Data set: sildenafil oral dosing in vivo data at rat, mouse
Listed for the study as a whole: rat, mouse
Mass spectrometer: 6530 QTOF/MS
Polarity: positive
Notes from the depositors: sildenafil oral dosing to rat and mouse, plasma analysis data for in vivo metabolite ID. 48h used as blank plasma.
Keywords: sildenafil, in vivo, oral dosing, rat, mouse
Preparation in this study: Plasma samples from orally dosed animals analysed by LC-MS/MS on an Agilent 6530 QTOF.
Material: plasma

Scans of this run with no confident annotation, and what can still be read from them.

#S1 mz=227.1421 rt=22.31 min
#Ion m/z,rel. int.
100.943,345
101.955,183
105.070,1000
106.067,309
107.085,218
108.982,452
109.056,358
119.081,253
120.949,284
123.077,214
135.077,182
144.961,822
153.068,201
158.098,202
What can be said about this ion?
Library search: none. Formula: undetermined. By mass alone: 105.070 C8H9+.

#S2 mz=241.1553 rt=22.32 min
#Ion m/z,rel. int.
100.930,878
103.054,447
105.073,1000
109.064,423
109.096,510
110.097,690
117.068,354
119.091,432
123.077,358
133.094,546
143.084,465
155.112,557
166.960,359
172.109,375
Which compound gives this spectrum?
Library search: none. Formula: undetermined. By mass alone: 110.097 C7H12N+, 103.054 C8H7+.

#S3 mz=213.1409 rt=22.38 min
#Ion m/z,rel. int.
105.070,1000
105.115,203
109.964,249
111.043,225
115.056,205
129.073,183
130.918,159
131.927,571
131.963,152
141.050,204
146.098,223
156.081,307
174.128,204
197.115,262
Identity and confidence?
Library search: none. Formula: undetermined. By mass alone: 156.081 C11H10N+.
